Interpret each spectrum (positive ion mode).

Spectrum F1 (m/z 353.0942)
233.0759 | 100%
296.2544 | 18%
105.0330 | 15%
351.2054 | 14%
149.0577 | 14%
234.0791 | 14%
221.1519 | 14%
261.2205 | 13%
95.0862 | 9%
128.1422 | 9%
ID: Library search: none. No confident formula. By mass alone: 128.1422 C8H18N+. RT = 373 s

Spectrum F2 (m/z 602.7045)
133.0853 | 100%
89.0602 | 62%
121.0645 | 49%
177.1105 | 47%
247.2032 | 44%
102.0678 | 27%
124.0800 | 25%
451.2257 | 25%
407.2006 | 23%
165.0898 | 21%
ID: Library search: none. No confident formula. By mass alone: 89.0602 C4H9O2+. Often a marker: 89.0602 (polyethylene glycol unit); isomers are possible. RT = 415 s

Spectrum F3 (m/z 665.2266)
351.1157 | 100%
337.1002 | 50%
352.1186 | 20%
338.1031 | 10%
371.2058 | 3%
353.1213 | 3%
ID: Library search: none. Ranked ion formulas (unconfirmed): C28H41O18+ (score 0.40, explains 100%); C35H37O13+ (score 0.14, explains 96%). RT = 380 s

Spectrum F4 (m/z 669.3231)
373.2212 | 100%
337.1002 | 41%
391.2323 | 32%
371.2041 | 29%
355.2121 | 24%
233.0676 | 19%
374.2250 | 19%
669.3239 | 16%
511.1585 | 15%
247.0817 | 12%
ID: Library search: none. Ranked ion formulas (unconfirmed): C37H50O9P+ (score 0.22, explains 100%). RT = 376 s

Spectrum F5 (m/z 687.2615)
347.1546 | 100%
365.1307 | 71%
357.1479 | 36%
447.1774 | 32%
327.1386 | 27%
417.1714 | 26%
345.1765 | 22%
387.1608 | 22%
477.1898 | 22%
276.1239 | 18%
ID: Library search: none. Ranked ion formulas (unconfirmed): C35H43O14+ (score 0.11, explains 85%). RT = 392 s

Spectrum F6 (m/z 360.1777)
163.0739 | 100%
105.0340 | 83% C7H5O+
121.0281 | 74% C7H5O2+
179.0691 | 51% C10H11O3+ loss of C10H15NO2
149.0583 | 36% C9H9O2+
180.0711 | 17%
95.0879 | 12%
106.0378 | 9%
164.0808 | 9%
150.0603 | 6%
ID: The ion is C20H26NO5+. A better scan would help confirm this. Confidence 0.92. RT = 359 s

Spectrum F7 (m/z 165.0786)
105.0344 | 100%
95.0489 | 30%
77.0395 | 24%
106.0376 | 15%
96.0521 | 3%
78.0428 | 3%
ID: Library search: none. Ranked ion formulas (unconfirmed): C7H9N4O+ (score 0.29, explains 71%). RT = 405 s

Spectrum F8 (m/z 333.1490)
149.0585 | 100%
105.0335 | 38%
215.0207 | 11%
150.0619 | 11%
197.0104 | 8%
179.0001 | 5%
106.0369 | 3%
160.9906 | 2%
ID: [M+NH4]+ of C18H18O5; best candidate, uncertain: Diethylene glycol dibenzoate, O=C(OCCOCCOC(=O)c1ccccc1)c1ccccc1. The selected precursor is its M+1 isotope peak. Confidence 0.59. RT = 364 s

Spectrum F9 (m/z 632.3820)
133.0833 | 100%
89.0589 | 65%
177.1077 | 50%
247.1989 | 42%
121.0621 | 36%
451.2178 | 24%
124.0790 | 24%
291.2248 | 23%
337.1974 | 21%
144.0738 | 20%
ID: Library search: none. No confident formula. By mass alone: 89.0589 C4H9O2+. Often a marker: 89.0589 (polyethylene glycol unit); isomers are possible. RT = 413 s

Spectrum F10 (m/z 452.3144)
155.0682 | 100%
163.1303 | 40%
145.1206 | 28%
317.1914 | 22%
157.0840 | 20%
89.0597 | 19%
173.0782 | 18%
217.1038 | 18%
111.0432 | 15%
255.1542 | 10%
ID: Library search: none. No confident formula. By mass alone: 89.0597 C4H9O2+. Often a marker: 89.0597 (polyethylene glycol unit); isomers are possible. RT = 400 s

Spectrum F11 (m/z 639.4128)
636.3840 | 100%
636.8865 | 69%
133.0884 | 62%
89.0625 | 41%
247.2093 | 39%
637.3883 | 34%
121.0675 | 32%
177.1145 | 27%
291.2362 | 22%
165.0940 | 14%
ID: Best ion formula, uncertain: C33H60NaO10+. A better scan would help confirm this. RT = 421 s

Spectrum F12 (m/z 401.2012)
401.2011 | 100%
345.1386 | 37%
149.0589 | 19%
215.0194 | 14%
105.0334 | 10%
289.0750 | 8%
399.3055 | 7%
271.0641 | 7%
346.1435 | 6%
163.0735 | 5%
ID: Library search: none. Ranked ion formulas (unconfirmed): C21H29N4O2S+ (score 0.09, explains 83%). Neutral losses: C4H8 to 345.1386. RT = 382 s

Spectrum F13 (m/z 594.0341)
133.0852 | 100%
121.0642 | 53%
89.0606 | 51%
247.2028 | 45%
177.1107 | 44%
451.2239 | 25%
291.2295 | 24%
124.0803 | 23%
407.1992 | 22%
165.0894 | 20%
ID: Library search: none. No confident formula. By mass alone: 89.0606 C4H9O2+. Often a marker: 89.0606 (polyethylene glycol unit); isomers are possible. RT = 415 s

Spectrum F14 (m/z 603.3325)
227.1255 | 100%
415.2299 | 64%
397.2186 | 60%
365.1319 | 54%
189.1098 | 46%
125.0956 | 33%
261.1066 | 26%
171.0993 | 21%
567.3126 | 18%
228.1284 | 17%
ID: Best ion formula, uncertain: C30H51O12+. Another ion of the same compound would help confirm this. Some main peaks are unassigned, so the spectrum may be mixed. RT = 351 s

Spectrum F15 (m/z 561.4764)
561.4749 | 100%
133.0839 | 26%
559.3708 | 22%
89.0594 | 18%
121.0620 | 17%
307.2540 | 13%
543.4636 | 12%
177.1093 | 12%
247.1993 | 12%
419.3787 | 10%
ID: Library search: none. No confident formula. Neutral losses: H2O to 543.4636. By mass alone: 89.0594 C4H9O2+. Often a marker: 89.0594 (polyethylene glycol unit); isomers are possible. RT = 411 s

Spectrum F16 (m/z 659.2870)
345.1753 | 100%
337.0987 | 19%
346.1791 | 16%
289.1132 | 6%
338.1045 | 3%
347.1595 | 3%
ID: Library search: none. Ranked ion formulas (unconfirmed): C31H47O15+ (score 0.15, explains 100%). RT = 390 s

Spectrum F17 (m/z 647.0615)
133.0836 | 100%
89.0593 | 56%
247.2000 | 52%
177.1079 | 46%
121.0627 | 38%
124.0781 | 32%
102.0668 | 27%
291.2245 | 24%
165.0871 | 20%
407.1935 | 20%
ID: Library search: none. No confident formula. By mass alone: 89.0593 C4H9O2+. Often a marker: 89.0593 (polyethylene glycol unit); isomers are possible. RT = 412 s

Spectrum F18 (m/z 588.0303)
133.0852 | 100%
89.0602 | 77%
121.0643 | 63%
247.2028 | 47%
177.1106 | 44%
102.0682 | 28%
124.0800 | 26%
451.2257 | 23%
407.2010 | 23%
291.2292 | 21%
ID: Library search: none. No confident formula. By mass alone: 89.0602 C4H9O2+. Often a marker: 89.0602 (polyethylene glycol unit); isomers are possible. RT = 414 s

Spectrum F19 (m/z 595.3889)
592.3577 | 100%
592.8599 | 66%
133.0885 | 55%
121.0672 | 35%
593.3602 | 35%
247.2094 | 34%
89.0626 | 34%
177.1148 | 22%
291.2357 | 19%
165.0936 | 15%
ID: Best ion formula, uncertain: C31H56NaO9+. A better scan would help confirm this. RT = 421 s

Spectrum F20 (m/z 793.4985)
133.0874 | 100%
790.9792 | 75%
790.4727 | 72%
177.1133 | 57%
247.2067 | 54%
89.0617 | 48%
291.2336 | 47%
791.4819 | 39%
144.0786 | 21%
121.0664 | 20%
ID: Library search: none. No confident formula. By mass alone: 89.0617 C4H9O2+. Often a marker: 89.0617 (polyethylene glycol unit); isomers are possible. RT = 417 s

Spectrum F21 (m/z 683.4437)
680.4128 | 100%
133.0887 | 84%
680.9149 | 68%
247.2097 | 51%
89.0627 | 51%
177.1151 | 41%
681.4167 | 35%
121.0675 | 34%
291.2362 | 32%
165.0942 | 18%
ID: Best ion formula, uncertain: C35H64NaO11+. A better scan would help confirm this. RT = 419 s

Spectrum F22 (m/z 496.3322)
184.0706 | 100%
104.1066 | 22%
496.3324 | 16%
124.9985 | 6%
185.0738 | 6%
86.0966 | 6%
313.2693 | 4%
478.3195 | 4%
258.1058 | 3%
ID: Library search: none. No confident formula. By mass alone: 104.1066 C5H14NO+, 86.0966 C5H12N+. Often a marker: 104.1066 (choline); isomers are possible. RT = 391 s

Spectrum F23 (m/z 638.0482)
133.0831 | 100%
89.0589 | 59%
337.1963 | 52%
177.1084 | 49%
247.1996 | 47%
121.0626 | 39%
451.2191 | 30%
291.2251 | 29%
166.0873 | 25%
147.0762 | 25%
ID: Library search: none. No confident formula. By mass alone: 89.0589 C4H9O2+. Often a marker: 89.0589 (polyethylene glycol unit); isomers are possible. RT = 413 s

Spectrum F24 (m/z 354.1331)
105.0328 | 100%
163.0726 | 47% C8H12NaO2+ loss of C10H9NO3
303.0672 | 7%
106.0358 | 7%
199.0403 | 6% C12H7O3+ loss of C6H14NNaO2
77.0400 | 3%
149.0567 | 3%
304.0688 | 3%
279.1042 | 2%
285.0582 | 2%
ID: Best ion formula, uncertain: C18H21NNaO5+. Another ion of the same compound would help confirm this. Confidence 0.58. RT = 408 s

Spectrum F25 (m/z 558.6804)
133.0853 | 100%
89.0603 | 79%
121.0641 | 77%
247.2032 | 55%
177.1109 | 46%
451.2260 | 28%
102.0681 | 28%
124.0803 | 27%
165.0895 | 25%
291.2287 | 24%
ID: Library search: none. No confident formula. By mass alone: 89.0603 C4H9O2+. Often a marker: 89.0603 (polyethylene glycol unit); isomers are possible. RT = 415 s

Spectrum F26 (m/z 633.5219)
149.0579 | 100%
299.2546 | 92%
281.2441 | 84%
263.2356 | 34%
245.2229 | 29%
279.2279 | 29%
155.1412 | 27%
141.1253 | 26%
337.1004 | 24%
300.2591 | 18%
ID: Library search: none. No confident formula. RT = 374 s

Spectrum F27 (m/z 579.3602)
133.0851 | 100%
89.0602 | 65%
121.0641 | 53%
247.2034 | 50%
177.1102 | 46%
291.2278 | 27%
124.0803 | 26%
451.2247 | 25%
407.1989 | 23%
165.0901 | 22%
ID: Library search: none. No confident formula. By mass alone: 89.0602 C4H9O2+. Often a marker: 89.0602 (polyethylene glycol unit); isomers are possible. RT = 414 s

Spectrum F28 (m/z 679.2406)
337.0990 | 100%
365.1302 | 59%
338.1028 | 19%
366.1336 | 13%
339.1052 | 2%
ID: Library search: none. Ranked ion formulas (unconfirmed): C36H39O13+ (score 0.19, explains 88%). RT = 397 s

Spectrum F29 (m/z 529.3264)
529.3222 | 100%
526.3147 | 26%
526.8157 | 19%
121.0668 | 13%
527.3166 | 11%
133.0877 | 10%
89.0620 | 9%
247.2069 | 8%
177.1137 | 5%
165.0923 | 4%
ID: The ion is C26H51NaO7P+. Another ion of the same compound would help confirm this. RT = 425 s

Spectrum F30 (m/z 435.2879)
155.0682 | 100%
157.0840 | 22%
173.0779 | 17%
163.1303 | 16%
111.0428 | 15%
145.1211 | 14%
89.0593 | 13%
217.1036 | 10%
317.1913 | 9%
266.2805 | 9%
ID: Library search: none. No confident formula. By mass alone: 89.0593 C4H9O2+. RT = 400 s

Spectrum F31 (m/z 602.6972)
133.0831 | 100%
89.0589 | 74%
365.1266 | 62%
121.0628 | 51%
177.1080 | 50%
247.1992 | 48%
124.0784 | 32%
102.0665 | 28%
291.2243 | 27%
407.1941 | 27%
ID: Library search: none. No confident formula. By mass alone: 89.0589 C4H9O2+. Often a marker: 89.0589 (polyethylene glycol unit); isomers are possible. RT = 413 s

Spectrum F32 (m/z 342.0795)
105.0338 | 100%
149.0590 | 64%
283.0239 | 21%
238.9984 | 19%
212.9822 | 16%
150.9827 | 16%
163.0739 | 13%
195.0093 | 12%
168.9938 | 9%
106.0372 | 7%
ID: Probably not a sample metabolite as such: calcium adduct ion, CaC17H19N2OCl+. Confidence 0.55. RT = 362 s

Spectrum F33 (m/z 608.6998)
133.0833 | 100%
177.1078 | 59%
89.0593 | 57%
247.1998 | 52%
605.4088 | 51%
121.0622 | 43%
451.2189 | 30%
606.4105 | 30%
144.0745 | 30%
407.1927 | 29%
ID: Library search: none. No confident formula. By mass alone: 89.0593 C4H9O2+. Often a marker: 89.0593 (polyethylene glycol unit); isomers are possible. RT = 413 s

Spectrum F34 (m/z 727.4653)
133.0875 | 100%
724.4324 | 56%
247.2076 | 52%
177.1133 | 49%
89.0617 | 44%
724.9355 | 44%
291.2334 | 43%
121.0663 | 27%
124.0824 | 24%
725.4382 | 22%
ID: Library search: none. No confident formula. By mass alone: 89.0617 C4H9O2+. Often a marker: 89.0617 (polyethylene glycol unit); isomers are possible. RT = 416 s

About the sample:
Species: Homo sapiens
Instrument: maXis
Study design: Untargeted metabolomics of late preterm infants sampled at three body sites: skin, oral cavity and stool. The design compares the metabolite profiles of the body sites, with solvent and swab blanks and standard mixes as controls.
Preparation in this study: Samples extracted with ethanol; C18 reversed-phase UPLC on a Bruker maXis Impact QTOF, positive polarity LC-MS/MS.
Clinical group: healthy late preterm infant
Method: C18 RP-UPLC maXis Impact positive mode
Material: oral cavity swab
